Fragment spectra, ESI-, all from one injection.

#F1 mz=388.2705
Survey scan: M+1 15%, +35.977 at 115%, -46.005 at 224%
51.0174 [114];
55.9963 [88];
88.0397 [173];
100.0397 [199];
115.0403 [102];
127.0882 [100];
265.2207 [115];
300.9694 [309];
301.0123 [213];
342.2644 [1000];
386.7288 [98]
Best ion formula, uncertain: C20H38NO6-. This ion alone may not settle the call. Observed at 8.4 min. CE 40.

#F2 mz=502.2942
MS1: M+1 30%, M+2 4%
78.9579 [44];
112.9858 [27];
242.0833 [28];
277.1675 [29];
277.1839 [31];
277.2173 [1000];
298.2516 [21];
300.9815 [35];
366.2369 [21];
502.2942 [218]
The ion is C25H45NO7P-. A better scan would help confirm this. Observed at 8.4 min. CE 40.

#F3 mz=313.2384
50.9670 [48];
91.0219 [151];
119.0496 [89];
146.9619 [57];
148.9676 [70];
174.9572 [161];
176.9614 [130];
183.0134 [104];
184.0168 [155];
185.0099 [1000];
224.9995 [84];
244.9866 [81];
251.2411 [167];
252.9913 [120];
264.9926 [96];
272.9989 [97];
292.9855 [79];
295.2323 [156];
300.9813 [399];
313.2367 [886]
Best ion formula, uncertain: C18H33O4-. A better scan would help confirm this. The spectrum may be mixed. Observed at 8.4 min. CE 40.

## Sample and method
Organism or sample type: Triticum aestivum
MS platform: Thermo Q Exactive HF-X Orbitrap
Sample: method: negative polarity, C18; material: grain; extract: 80% methanol; strain: Zhoumai 22; chromatography: Reversed phase; Thermo Hypersil GOLD C18 (100 x 2.1mm, 1.9um); sample source: wheat grains
Data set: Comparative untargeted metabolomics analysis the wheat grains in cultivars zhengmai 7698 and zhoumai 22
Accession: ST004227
